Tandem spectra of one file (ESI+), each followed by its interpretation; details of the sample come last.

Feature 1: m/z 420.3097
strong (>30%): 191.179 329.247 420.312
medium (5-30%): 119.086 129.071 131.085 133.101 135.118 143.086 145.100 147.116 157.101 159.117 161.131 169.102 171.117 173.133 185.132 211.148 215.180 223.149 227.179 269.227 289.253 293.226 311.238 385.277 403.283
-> Likely the lipid MG 22:6 (C25H38O4, [M+NH4]+). It comes off at 2.1 min.
Peaks: 420.312: C25H42NO4+ precursor; 403.283: C25H39O4+ (loss of NH3); 329.247: C22H33O2+ (loss of C3H9NO2); 311.238: C22H31O+; 293.226: C22H29+; 289.253: C20H33O+; 269.227: C20H29+; 227.179: C17H23+; 223.149: C17H19+; 215.180: C16H23+; 211.148: C16H19+; 191.179: C14H23+; 185.132: C14H17+; 173.133: C13H17+; 171.117: C13H15+; 169.102: C13H13+; 159.117: C12H15+; 157.101: C12H13+; 147.116: C11H15+; 143.086: C11H11+; 135.118: C10H15+; 133.101: C10H13+; 131.085: C10H11+; 129.071: C10H9+; 119.086: C9H11+

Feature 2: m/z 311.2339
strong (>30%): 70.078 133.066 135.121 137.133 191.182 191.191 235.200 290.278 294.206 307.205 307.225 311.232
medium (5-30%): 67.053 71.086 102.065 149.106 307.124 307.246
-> Ion formula probably C17H31N2O3+. It comes off at 2.1 min.

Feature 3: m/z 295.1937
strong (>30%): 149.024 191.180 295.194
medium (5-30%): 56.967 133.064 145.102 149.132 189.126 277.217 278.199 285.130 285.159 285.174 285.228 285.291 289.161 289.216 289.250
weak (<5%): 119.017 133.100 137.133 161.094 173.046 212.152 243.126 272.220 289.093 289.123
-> Ion formula probably C14H31O4S+. It comes off at 2.3 min.

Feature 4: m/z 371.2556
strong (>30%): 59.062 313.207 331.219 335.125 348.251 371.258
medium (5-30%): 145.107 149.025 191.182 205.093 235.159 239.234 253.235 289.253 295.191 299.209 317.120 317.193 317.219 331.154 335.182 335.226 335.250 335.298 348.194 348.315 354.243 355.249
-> Ion formula probably C19H40KO4+. Another ion of the same compound would help confirm this. Some main peaks are unassigned, so the spectrum may be mixed. It comes off at 2.3 min.

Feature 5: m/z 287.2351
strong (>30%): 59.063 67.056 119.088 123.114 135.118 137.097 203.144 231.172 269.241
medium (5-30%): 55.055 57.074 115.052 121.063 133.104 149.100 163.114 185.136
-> Mass differences fit C4H8 to 231.172. Low-mass fragments fit 137.097 C9H13O+, 135.118 C10H15+, 55.055 C4H7+. It comes off at 2.3 min.

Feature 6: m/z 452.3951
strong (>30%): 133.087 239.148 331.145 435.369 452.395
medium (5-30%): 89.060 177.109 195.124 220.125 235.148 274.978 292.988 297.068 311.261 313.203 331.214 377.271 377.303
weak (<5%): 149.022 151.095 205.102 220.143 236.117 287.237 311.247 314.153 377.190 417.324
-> Ion C24H54NO6+, likely [M+NH4]+ of C24H50O6; structure open. It comes off at 2.4 min.
Ranked candidates for C24H50O6 [M+NH4]+: CCCCCCCCCCCCCCOCCOCCOCCOCCOCCO, p=43%; not listed, p=57%
Peaks: 452.395: C24H54NO6+ precursor; 435.369: C24H51O6+ (loss of NH3); 239.148: C10H23O6+; 195.124: C8H19O5+

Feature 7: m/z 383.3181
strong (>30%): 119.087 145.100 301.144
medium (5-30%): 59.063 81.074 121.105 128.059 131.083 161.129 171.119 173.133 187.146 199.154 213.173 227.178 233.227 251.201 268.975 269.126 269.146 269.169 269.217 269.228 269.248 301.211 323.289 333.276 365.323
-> Low-mass fragments fit 173.133 C13H17+, 119.087 C9H11+. It comes off at 2.4 min.

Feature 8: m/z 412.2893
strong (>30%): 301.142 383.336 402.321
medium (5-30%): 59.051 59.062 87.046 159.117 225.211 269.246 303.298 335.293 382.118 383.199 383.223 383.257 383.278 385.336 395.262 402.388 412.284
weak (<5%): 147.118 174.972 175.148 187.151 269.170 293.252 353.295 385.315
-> Mass differences fit NH3 to 395.262. Low-mass fragments fit 159.117 C12H15+. It comes off at 2.4 min.

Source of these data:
Sample origin: Mus musculus
Sample: genotype: wild type; time: 1 year old; material: retinal tissue
Project: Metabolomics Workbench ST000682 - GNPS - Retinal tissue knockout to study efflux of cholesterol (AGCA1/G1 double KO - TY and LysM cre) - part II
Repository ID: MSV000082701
